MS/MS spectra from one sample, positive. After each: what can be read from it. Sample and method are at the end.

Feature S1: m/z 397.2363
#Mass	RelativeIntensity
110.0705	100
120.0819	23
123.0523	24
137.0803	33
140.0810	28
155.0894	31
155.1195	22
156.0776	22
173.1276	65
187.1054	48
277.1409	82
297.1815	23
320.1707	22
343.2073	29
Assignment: Low-mass fragments fit 140.0810 C6H10N3O+, 110.0705 C5H8N3+. Often a marker: 110.0705 (histidine immonium); isomers are possible. Retention time: 168 s.

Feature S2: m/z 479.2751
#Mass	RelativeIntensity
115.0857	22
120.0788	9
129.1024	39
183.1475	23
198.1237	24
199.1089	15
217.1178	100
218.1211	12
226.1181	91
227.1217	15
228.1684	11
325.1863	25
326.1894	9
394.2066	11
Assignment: Low-mass fragments fit 115.0857 C5H11N2O+. Retention time: 174 s.

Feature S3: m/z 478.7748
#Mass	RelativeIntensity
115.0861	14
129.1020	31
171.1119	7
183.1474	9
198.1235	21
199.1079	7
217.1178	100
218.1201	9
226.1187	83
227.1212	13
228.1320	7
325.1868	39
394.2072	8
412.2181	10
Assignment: Low-mass fragments fit 115.0861 C5H11N2O+. Retention time: 176 s.

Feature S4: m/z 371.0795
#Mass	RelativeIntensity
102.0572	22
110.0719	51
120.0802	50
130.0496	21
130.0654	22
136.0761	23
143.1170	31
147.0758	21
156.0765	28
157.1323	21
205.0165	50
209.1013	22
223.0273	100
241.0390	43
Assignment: Low-mass fragments fit 147.0758 C5H11N2O3+, 136.0761 C8H10NO+, 130.0654 C9H8N+, 130.0496 C5H8NO3+, 120.0802 C8H10N+. Often a marker: 136.0761 (tyrosine immonium), 130.0654 (indole methylene), 120.0802 (phenylalanine immonium); isomers are possible. Retention time: 178 s.

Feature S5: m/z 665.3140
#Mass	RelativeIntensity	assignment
120.0806	29	C8H10N+
136.0750	26	C8H10NO+
201.1214	19
203.1024	100
207.1119	12	C11H15N2O2+
229.1175	80	C10H17N2O4+
259.0916	13
286.1043	21
300.1550	59	C13H22N3O5+
301.1581	12
304.1111	14
334.1403	16	C16H20N3O5+
366.1658	14	C17H24N3O6+
433.1554	21	C16H25N4O10+
Assignment: C30H45N6O11+; most likely C30H44N6O11 as [M+H]+. No structure assigned. Class: Polypeptides. Retention time: 179 s.
Ranked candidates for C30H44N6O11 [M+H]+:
  CC(C)CC(N)C(=O)NC(CC(=O)O)C(=O)NC(C)C(=O)NC(Cc1ccc(O)cc1)C(=O)N1CCCC1C(=O)NC(CO)C(=O)O (in silico) (0.10)
  not listed (0.90)

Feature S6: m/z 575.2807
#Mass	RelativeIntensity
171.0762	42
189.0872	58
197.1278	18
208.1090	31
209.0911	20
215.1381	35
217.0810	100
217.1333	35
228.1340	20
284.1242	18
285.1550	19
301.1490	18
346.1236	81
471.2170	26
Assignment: Candidate ion formulas, none certain: C26H43N2O12+ (score 0.40, explains 92%). Retention time: 180 s.

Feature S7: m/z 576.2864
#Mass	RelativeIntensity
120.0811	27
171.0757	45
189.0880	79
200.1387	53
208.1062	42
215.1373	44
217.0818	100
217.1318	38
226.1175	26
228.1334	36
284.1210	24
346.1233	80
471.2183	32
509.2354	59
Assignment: Low-mass fragments fit 171.0757 C7H11N2O3+, 120.0811 C8H10N+. Often a marker: 120.0811 (phenylalanine immonium); isomers are possible. Retention time: 181 s.

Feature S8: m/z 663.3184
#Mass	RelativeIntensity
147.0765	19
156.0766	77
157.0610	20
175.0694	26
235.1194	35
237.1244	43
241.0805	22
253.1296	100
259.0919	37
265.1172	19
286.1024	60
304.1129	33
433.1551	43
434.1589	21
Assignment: No annotation. Retention time: 183 s.

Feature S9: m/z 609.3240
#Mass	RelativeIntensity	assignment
129.1022	100	C6H13N2O+
147.0747	13
155.0804	15	C7H11N2O2+
173.1278	51	C8H17N2O2+
187.0713	28
196.1441	20	C10H18N3O+
199.1087	14	C9H15N2O3+
201.1248	28	C12H15N3+•
226.1179	49	C10H16N3O3+
244.1287	56	C10H18N3O4+
245.1124	13
294.1797	32	C15H24N3O3+
409.2120	16
609.3262	27	precursor
Assignment: Tentative composition C28H45N6O9+. Retention time: 185 s.

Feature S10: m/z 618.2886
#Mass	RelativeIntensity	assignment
110.0710	100	C5H8N3+
212.1175	24	C13H14N3+
217.1186	15
257.1390	98
285.1359	85
286.1380	27
382.1503	34
400.1614	59
475.9930	17
477.9904	35
513.2435	19	C25H33N6O6+
540.0056	69
558.0161	29
618.2890	53	precursor
Assignment: Tentative composition C28H40N7O9+. Retention time: 186 s.

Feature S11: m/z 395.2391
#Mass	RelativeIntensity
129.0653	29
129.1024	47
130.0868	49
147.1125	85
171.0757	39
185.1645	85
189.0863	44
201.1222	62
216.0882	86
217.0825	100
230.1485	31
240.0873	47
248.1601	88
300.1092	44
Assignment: Low-mass fragments fit 171.0757 C7H11N2O3+, 130.0868 C6H12NO2+, 129.0653 C5H9N2O2+. Retention time: 187 s.

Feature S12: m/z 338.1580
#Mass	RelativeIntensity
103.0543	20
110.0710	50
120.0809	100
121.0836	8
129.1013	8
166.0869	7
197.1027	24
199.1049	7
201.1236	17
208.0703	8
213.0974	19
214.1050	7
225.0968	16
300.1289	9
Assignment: Low-mass fragments fit 120.0809 C8H10N+, 103.0543 C8H7+. Often a marker: 120.0809 (phenylalanine immonium); isomers are possible. Retention time: 188 s.

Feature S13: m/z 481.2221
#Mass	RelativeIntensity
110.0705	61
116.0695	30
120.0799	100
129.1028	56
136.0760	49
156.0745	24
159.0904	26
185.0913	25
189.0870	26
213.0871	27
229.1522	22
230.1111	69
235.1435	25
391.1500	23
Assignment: Low-mass fragments fit 136.0760 C8H10NO+, 129.1028 C6H13N2O+, 116.0695 C5H10NO2+, 110.0705 C5H8N3+. Often a marker: 136.0760 (tyrosine immonium), 110.0705 (histidine immonium); isomers are possible. Retention time: 188 s.

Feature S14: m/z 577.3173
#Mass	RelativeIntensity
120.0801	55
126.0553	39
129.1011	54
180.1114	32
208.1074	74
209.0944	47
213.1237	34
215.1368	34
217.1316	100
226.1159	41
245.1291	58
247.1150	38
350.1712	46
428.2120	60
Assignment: Low-mass fragments fit 126.0553 C6H8NO2+, 120.0801 C8H10N+. Often a marker: 120.0801 (phenylalanine immonium); isomers are possible. Retention time: 188 s.

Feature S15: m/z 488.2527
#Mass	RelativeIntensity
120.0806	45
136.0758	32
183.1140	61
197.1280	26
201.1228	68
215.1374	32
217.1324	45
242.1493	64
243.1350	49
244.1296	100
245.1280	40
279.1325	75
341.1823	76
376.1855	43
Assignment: Low-mass fragments fit 120.0806 C8H10N+. Often a marker: 120.0806 (phenylalanine immonium); isomers are possible. Retention time: 189 s.

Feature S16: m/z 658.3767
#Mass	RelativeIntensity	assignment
129.0673	31
138.0560	30
143.1181	33	C7H15N2O+
169.1328	33	C9H17N2O+
171.1140	43
185.1633	56
197.1296	54
201.1230	35	C9H17N2O3+
215.1381	33	C10H19N2O3+
228.1353	31
258.1091	51
270.1816	69	C13H24N3O3+
316.1867	100
343.1641	36
Assignment: C29H52N7O10+; most likely C29H51N7O10 as [M+H]+. No structure assigned. Class: Carboxylic acids and derivatives. A better scan would help confirm this. Retention time: 190 s.

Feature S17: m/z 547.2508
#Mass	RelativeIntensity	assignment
120.0802	40	C8H10N+
130.0652	48	C9H8N+
133.0597	50	C4H9N2O3+
159.0905	99	C10H11N2+
170.0608	46	C11H8NO+
183.1131	45	C9H15N2O2+
187.1440	56	C9H19N2O2+
201.1221	52	C9H17N2O3+
215.1403	34	C13H17N3+•
228.1324	73
229.1178	100
244.0922	45	C9H14N3O5+
285.0857	38
330.1643	39	C14H24N3O6+
Assignment: Tentative composition C25H35N6O8+. Retention time: 194 s.

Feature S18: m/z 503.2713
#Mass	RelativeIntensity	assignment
102.0538	17	C4H8NO2+
110.0704	11	C5H8N3+
132.1016	27	C6H14NO2+
155.0455	10	C6H7N2O3+
172.0697	23
195.0744	11
197.1285	45	C10H17N2O2+
215.1378	70	C10H19N2O3+
216.1411	16
231.0975	15	C9H15N2O5+
243.1334	100	C11H19N2O4+
244.1363	15
245.1144	11	C10H17N2O5+
372.1743	10	C16H26N3O7+
Assignment: Tentative composition C22H39N4O9+. Retention time: 204 s.
Ranked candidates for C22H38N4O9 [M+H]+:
  CC(C)CC(N)C(=O)NC(CCC(=O)O)C(=O)NC(CCC(=O)O)C(=O)NC(CC(C)C)C(=O)O (0.15)
  not listed (0.85)

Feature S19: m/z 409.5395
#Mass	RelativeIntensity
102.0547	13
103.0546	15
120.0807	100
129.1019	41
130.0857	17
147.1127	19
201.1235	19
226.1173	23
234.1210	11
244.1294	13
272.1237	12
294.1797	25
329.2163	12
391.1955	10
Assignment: Low-mass fragments fit 120.0807 C8H10N+, 103.0546 C8H7+, 102.0547 C4H8NO2+. Often a marker: 120.0807 (phenylalanine immonium); isomers are possible. Retention time: 207 s.

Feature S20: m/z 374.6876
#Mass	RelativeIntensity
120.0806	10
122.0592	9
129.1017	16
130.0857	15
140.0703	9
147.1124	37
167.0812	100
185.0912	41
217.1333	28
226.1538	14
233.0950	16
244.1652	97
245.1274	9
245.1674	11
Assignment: Low-mass fragments fit 120.0806 C8H10N+. Retention time: 210 s.

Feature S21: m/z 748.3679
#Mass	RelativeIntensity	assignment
147.1125	10	C6H15N2O2+
217.1330	30	C13H17N2O+
226.1543	12	C11H20N3O2+
233.0952	13
244.1652	100	C11H22N3O3+
245.1275	19	C14H17N2O2+
245.1674	23
261.0897	28
358.1418	13
391.2298	14
488.2852	42
489.2893	13
730.3572	11	C35H52N7O8S+
748.3685	68	precursor
Assignment: [M+H]+ of C35H53N7O9S; probably CSCCC(NC(=O)C(N)CCC(=O)O)C(=O)N1CCCC1C(=O)NC(Cc1ccccc1)C(=O)N1CCCC1C(=O)NC(CCCCN)C(=O)O or a near isomer. Class: Polypeptides. Retention time: 210 s.
Ranked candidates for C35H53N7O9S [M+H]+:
  CSCCC(NC(=O)C(N)CCC(=O)O)C(=O)N1CCCC1C(=O)NC(Cc1ccccc1)C(=O)N1CCCC1C(=O)NC(CCCCN)C(=O)O (0.74)
  not listed (0.26)

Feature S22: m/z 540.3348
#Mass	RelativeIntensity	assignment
120.0794	46	C8H10N+
126.0547	12	C6H8NO2+
132.1003	9
183.1477	61
189.1206	11
195.1099	9
207.1105	13
211.1420	69	C9H17N5O+•
212.1433	9
308.1947	15	C16H26N3O3+
330.1995	37
427.2510	100
428.2557	30
540.3337	9	precursor
Assignment: C26H46N5O7+; most likely C26H45N5O7 as [M+H]+. No structure assigned. Class: Polypeptides. A better scan would help confirm this. Retention time: 213 s.
Ranked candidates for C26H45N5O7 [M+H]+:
  CCC(C)C(N)C(=O)N1CCCC1C(=O)N1CCCC1C(=O)NC(CC(C)C)C(=O)NC(C(=O)O)C(C)O (0.41)
  CCC(C)C(N)C(=O)N1CCCC1C(=O)N1CCCC1C(=O)NC(C(=O)NC(C(=O)O)C(C)O)C(C)CC (in silico) (0.03)
  not listed (0.56)

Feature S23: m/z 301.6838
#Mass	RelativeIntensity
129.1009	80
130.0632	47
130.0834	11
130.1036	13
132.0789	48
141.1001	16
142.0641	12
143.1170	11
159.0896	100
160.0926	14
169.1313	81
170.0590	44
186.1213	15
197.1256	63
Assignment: No confident match or formula. Retention time: 214 s.

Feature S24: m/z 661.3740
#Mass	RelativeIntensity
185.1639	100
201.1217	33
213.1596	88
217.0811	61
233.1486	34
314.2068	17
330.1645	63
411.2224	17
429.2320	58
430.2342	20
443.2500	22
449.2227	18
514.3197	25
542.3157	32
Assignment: Candidate ion formulas, none certain: C28H57N2O15+ (score 0.09, explains 96%). Retention time: 215 s.

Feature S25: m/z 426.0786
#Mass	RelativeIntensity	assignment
120.0801	25	C8H10N+
136.0755	20	C8H10NO+
150.0915	42	C9H12NO+
151.0989	46	C9H13NO+•
165.0650	45	C8H9N2O2+
168.0995	6
182.0627	100	C9H12NOS+
183.0668	10
184.0600	4	C8H10NO4+
298.1198	5
313.1422	14	C17H19N3O3+•
314.1477	5
346.1211	57	C17H20N3O3S+
347.1241	14
Assignment: C17H20N3O6S2+; most likely C17H19N3O6S2 as [M+H]+. No structure assigned. Retention time: 218 s.

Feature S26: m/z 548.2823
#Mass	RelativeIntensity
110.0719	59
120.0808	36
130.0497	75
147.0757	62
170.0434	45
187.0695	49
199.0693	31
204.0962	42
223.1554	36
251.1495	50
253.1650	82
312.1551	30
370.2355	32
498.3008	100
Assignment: Low-mass fragments fit 147.0757 C5H11N2O3+, 130.0497 C5H8NO3+, 120.0808 C8H10N+. Often a marker: 120.0808 (phenylalanine immonium); isomers are possible. Retention time: 221 s.

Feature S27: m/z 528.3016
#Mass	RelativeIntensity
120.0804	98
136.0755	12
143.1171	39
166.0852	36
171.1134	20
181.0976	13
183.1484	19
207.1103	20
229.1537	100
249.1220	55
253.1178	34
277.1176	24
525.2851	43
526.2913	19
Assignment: Low-mass fragments fit 120.0804 C8H10N+. Often a marker: 120.0804 (phenylalanine immonium); isomers are possible. Retention time: 226 s.

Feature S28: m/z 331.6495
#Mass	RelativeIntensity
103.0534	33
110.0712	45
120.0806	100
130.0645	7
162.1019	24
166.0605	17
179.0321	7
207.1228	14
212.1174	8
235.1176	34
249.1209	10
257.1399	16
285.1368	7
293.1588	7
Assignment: Low-mass fragments fit 130.0645 C9H8N+, 120.0806 C8H10N+. Often a marker: 120.0806 (phenylalanine immonium); isomers are possible. Retention time: 229 s.

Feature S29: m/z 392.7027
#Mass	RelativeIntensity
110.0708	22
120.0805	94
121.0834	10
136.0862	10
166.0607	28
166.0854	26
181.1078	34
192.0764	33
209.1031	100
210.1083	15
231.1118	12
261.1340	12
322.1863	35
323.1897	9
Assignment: Low-mass fragments fit 136.0862 C7H10N3+, 120.0805 C8H10N+. Often a marker: 120.0805 (phenylalanine immonium); isomers are possible. Retention time: 231 s.

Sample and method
Organisms in the study include: Homo sapiens, Rattus norvegicus
Instrument: maXis
Preparation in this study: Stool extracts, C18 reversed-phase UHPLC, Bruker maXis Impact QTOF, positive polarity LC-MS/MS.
Material: stool
Method: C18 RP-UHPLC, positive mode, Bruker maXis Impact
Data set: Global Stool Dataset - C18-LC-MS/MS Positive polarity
